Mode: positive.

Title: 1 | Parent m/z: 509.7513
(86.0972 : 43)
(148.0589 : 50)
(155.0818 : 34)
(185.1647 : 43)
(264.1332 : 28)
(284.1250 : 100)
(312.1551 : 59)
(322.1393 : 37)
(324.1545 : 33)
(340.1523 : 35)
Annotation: By mass alone: 155.0818 C7H11N2O2+, 86.0972 C5H12N+. Often a marker: 86.0972 (leucine or isoleucine immonium); isomers are possible. tR 3.6 min.

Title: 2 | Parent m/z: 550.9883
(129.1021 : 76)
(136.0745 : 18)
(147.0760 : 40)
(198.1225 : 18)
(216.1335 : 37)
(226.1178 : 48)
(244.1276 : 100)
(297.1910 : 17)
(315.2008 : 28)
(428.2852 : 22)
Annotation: By mass alone: 147.0760 C5H11N2O3+. tR 3.6 min.

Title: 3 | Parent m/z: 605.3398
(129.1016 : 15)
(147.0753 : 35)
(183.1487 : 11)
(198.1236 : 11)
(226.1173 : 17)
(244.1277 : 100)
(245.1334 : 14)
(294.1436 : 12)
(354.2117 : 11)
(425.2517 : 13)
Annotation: Unassigned. tR 3.6 min.

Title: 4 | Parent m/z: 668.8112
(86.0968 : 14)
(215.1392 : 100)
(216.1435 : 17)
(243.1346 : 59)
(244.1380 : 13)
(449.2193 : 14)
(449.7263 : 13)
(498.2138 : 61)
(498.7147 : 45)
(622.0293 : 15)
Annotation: By mass alone: 86.0968 C5H12N+. tR 3.7 min.

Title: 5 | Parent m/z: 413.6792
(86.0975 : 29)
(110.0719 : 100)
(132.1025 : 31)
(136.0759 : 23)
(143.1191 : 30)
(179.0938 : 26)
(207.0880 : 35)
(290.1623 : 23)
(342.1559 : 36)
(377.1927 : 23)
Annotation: By mass alone: 136.0759 C8H10NO+, 132.1025 C6H14NO2+. Often a marker: 136.0759 (tyrosine immonium); isomers are possible. tR 3.7 min.

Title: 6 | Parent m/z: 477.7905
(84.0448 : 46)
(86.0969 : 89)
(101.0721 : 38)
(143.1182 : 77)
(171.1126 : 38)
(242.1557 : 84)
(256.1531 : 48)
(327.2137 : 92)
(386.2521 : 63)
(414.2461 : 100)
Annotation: By mass alone: 143.1182 C7H15N2O+, 86.0969 C5H12N+, 84.0448 C4H6NO+. Often a marker: 86.0969 (leucine or isoleucine immonium), 84.0448 (glutamate or glutamine fragment); isomers are possible. tR 3.8 min.

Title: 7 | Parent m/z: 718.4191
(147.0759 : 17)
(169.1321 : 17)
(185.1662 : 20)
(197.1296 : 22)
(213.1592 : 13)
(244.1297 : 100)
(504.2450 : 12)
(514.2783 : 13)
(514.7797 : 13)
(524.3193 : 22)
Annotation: By mass alone: 147.0759 C5H11N2O3+. tR 3.8 min.

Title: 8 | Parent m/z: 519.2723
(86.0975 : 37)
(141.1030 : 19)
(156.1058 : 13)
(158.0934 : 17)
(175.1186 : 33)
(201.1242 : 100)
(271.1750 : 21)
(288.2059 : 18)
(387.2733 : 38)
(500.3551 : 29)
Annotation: By mass alone: 141.1030 C7H13N2O+. tR 3.9 min.

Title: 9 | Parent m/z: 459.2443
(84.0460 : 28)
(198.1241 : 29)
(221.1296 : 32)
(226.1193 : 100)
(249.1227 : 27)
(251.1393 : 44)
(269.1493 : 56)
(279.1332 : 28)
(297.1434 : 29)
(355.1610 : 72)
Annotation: Not annotated. tR 4.0 min.

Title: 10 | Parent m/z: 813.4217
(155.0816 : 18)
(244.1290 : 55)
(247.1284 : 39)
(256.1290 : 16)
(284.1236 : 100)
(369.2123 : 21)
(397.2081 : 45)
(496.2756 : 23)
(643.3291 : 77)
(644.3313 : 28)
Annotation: By mass alone: 155.0816 C7H11N2O2+. tR 4.0 min.

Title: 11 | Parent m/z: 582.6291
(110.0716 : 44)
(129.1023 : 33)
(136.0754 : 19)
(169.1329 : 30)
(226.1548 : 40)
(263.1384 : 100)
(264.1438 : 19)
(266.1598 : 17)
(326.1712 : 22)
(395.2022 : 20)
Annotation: By mass alone: 129.1023 C6H13N2O+. tR 4.1 min.

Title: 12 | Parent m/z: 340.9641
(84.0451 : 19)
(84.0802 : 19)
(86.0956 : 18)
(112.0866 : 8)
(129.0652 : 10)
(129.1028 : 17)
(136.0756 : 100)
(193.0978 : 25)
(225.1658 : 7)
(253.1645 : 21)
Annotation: By mass alone: 136.0756 C8H10NO+, 129.1028 C6H13N2O+, 129.0652 C5H9N2O2+, 112.0866 C5H10N3+, 84.0802 C5H10N+, 84.0451 C4H6NO+. Often a marker: 136.0756 (tyrosine immonium), 84.0802 (lysine or pipecolate immonium), 84.0451 (glutamate or glutamine fragment); isomers are possible. tR 4.1 min.

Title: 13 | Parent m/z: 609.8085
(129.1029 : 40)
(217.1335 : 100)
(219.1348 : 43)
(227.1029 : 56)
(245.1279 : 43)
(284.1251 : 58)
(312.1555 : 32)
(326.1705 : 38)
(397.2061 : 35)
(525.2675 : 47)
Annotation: By mass alone: 129.1029 C6H13N2O+. tR 4.2 min.

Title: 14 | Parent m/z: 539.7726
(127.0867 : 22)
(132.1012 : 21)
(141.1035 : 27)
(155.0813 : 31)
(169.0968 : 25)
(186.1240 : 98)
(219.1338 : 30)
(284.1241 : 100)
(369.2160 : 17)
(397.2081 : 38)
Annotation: By mass alone: 127.0867 C6H11N2O+. tR 4.2 min.

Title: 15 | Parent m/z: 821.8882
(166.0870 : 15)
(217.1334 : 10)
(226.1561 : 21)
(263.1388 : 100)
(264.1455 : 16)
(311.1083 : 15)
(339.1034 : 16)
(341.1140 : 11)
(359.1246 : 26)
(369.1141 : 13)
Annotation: By mass alone: 166.0870 C9H12NO2+. tR 4.4 min.

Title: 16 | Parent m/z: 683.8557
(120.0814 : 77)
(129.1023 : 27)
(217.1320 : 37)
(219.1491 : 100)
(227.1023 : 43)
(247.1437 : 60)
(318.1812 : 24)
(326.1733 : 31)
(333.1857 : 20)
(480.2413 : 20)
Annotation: By mass alone: 129.1023 C6H13N2O+, 120.0814 C8H10N+. Often a marker: 120.0814 (phenylalanine immonium); isomers are possible. tR 4.5 min.

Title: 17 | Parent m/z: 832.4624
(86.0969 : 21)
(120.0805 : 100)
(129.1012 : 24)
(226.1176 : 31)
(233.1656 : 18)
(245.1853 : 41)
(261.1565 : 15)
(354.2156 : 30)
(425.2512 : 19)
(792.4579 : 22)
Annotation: By mass alone: 120.0805 C8H10N+, 86.0969 C5H12N+. Often a marker: 120.0805 (phenylalanine immonium), 86.0969 (leucine or isoleucine immonium); isomers are possible. tR 4.5 min.

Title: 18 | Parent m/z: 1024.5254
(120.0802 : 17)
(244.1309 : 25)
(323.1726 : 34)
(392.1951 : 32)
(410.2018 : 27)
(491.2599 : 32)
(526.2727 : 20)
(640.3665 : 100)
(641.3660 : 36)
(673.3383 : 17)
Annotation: By mass alone: 120.0802 C8H10N+. Often a marker: 120.0802 (phenylalanine immonium); isomers are possible. tR 4.6 min.

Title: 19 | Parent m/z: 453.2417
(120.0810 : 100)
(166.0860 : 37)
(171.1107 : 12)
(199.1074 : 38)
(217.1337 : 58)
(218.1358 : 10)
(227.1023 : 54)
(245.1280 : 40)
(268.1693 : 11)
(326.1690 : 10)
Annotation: By mass alone: 120.0810 C8H10N+. Often a marker: 120.0810 (phenylalanine immonium); isomers are possible. tR 4.6 min.

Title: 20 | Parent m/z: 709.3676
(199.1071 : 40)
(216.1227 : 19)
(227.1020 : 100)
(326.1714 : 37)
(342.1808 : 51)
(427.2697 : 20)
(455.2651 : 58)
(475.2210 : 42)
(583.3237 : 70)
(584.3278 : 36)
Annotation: Unassigned. tR 4.6 min.

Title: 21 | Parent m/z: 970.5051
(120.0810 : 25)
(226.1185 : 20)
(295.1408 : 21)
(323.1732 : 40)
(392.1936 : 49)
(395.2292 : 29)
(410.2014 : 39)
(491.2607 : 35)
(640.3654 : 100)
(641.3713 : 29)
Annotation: By mass alone: 120.0810 C8H10N+. Often a marker: 120.0810 (phenylalanine immonium); isomers are possible. tR 4.7 min.

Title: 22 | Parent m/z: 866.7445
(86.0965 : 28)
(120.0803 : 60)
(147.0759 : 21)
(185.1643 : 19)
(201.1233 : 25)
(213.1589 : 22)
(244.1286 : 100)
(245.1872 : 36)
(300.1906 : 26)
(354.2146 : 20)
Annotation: By mass alone: 147.0759 C5H11N2O3+, 120.0803 C8H10N+, 86.0965 C5H12N+. Often a marker: 120.0803 (phenylalanine immonium), 86.0965 (leucine or isoleucine immonium); isomers are possible. tR 4.7 min.

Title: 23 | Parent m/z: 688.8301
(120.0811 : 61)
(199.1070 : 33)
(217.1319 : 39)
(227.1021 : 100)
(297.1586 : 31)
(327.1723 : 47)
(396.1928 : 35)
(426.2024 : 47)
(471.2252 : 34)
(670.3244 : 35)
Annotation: By mass alone: 120.0811 C8H10N+. Often a marker: 120.0811 (phenylalanine immonium); isomers are possible. tR 4.8 min.

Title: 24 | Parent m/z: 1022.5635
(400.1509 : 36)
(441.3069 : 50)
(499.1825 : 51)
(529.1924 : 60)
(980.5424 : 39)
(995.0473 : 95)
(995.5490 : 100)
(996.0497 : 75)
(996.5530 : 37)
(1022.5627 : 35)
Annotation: Precursor loses HCN to 995.5490. tR 4.8 min.

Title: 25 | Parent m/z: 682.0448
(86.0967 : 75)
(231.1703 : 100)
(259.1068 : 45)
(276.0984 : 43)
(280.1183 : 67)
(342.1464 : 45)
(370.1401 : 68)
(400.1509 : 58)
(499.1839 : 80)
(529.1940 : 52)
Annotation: By mass alone: 86.0967 C5H12N+. Often a marker: 86.0967 (leucine or isoleucine immonium); isomers are possible. tR 4.8 min.

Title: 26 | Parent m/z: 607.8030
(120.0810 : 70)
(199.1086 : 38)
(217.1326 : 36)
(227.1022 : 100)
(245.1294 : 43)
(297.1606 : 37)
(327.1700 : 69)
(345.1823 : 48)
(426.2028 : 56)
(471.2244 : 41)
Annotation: By mass alone: 120.0810 C8H10N+. Often a marker: 120.0810 (phenylalanine immonium); isomers are possible. tR 4.9 min.

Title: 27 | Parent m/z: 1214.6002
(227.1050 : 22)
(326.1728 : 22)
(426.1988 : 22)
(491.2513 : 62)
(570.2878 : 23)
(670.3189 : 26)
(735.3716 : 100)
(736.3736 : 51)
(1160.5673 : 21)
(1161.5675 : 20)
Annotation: Precursor loses 3 H2O to 1160.5673. tR 4.9 min.

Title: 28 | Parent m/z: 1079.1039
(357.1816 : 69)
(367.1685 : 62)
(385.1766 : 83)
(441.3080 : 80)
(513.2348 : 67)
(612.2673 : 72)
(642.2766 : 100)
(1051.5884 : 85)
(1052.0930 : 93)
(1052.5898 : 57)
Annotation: Precursor loses HCN to 1052.0930. tR 4.9 min.

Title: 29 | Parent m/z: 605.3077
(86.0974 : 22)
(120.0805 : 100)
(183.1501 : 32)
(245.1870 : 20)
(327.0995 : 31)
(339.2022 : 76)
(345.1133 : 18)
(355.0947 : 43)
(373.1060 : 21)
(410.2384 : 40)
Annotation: By mass alone: 120.0805 C8H10N+. Often a marker: 120.0805 (phenylalanine immonium); isomers are possible. tR 5.0 min.

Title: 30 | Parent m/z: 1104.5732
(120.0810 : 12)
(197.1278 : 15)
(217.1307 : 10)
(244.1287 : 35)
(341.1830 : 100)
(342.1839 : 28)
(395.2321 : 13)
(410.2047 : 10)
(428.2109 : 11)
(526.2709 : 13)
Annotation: By mass alone: 120.0810 C8H10N+. tR 5.1 min.

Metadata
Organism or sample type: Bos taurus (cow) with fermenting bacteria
MS platform: maXis
Preparation in this study: Ethanol-water extraction (FoodOmics protocol); C18 reverse-phase UHPLC, Bruker maXis Impact HD, ESI positive, MS and MS/MS; sulfadimethoxine internal standard.
Study design: Metabolite profiling of commercial and homemade yogurts, milk with yogurt culture, and organic milk from a food metabolomics class project. Samples differ by product type and brand, with a few runs of solvent blanks and standards.
Material: milk with yogurt culture
Brand: homemade (Horizon milk+Kroger yogurt)
Extract: ethanol-water (19:1)
Method: C18 reverse phase, positive ESI, maXis Impact
Data set: Sytem wide MS class 2018 Food group 4 milk yogurt
Repository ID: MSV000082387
